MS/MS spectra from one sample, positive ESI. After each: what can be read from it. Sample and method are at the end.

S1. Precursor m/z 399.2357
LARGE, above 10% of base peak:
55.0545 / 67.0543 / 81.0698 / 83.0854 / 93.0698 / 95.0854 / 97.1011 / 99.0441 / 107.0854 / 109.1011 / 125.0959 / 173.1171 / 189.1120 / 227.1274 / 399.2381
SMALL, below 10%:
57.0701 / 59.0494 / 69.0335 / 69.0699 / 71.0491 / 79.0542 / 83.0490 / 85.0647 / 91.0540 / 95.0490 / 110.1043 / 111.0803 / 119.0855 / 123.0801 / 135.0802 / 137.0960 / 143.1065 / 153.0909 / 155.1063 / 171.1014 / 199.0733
C21H35O7+; most likely C21H34O7 as [M+H]+. No structure assigned. A better scan would help confirm this. Confidence 0.74. tR 5.1 min.
Fragment ions: 55.0545 C4H7+; 57.0701 C4H9+; 59.0494 C3H7O+; 67.0543 C5H7+; 69.0335 C4H5O+; 69.0699 C5H9+; 71.0491 C4H7O+; 79.0542 C6H7+; 81.0698 C6H9+; 83.0490 C5H7O+; 83.0854 C6H11+; 85.0647 C5H9O+; 91.0540 C7H7+; 93.0698 C7H9+; 95.0490 C6H7O+; 95.0854 C7H11+; 97.1011 C7H13+; 99.0441 C5H7O2+; 107.0854 C8H11+; 109.1011 C8H13+; 111.0803 C7H11O+; 119.0855 C9H11+; 123.0801 C8H11O+; 125.0959 C8H13O+; 135.0802 C9H11O+; 137.0960 C9H13O+; 143.1065 C8H15O2+; 153.0909 C9H13O2+; 155.1063 C9H15O2+; 171.1014 C9H15O3+; 173.1171 C9H17O3+; 189.1120 C9H17O4+; 227.1274 C12H19O4+; 399.2381 precursor

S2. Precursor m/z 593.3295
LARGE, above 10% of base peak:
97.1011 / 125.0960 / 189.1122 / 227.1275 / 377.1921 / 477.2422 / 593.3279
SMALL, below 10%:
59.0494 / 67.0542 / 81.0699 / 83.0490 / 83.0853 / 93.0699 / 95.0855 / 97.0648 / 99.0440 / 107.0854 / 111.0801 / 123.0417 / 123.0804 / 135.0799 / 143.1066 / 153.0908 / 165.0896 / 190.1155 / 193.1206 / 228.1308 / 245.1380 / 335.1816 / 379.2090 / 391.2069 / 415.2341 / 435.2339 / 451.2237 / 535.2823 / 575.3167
Best ion formula, uncertain: C30H50NaO10+. A better scan would help confirm this. Confidence 0.78. tR 5.1 min.
Fragment ions: 59.0494 C3H7O+; 67.0542 C5H7+; 81.0699 C6H9+; 83.0490 C5H7O+; 83.0853 C6H11+; 93.0699 C7H9+; 95.0855 C7H11+; 97.0648 C6H9O+; 97.1011 C7H13+; 99.0440 C5H7O2+; 107.0854 C8H11+; 111.0801 C7H11O+; 123.0417 C5H8NaO2+; 123.0804 C8H11O+; 125.0960 C8H13O+; 135.0799 C9H11O+; 143.1066 C8H15O2+; 153.0908 C9H13O2+; 189.1122 C9H17O4+; 193.1206 C10H18NaO2+; 227.1275 C12H19O4+; 245.1380 C12H21O5+; 335.1816 C17H28NaO5+; 377.1921 C19H30NaO6+; 379.2090 C19H32NaO6+; 435.2339 C22H36NaO7+; 575.3167 C30H48NaO9+ loss of H2O; 593.3279 precursor

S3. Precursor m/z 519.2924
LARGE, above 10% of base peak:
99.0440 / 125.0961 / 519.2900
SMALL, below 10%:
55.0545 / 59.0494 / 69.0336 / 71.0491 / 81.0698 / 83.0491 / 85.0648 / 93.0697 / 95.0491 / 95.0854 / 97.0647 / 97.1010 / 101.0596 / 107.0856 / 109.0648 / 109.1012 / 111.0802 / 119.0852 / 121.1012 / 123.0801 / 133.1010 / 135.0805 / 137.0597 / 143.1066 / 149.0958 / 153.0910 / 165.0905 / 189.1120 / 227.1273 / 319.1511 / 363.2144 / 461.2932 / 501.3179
C27H44NaO8+; most likely C27H44O8 as [M+Na]+. No structure assigned. A better scan would help confirm this. Confidence 0.73. tR 5.0 min.
Fragment ions: 55.0545 C4H7+; 59.0494 C3H7O+; 69.0336 C4H5O+; 71.0491 C4H7O+; 81.0698 C6H9+; 83.0491 C5H7O+; 85.0648 C5H9O+; 93.0697 C7H9+; 95.0491 C6H7O+; 95.0854 C7H11+; 97.0647 C6H9O+; 97.1010 C7H13+; 99.0440 C5H7O2+; 101.0596 C5H9O2+; 107.0856 C8H11+; 109.0648 C7H9O+; 109.1012 C8H13+; 111.0802 C7H11O+; 119.0852 C9H11+; 121.1012 C9H13+; 123.0801 C8H11O+; 125.0961 C8H13O+; 133.1010 C10H13+; 135.0805 C9H11O+; 137.0597 C8H9O2+; 143.1066 C8H15O2+; 149.0958 C10H13O+; 153.0910 C9H13O2+; 165.0905 C10H13O2+; 189.1120 C9H17O4+; 227.1273 C12H19O4+; 319.1511 C16H24NaO5+; 363.2144 C19H32NaO5+; 519.2900 precursor

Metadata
Source given for the study: built environment
Acquired on: Q Exactive
Material: cloth surface swab
Surface location: elevatorFloor
Setting: teaching building
Method: C18 positive ESI Q Exactive Plus
Extract: 50% ethanol
Data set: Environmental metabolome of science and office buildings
Tags: built environment
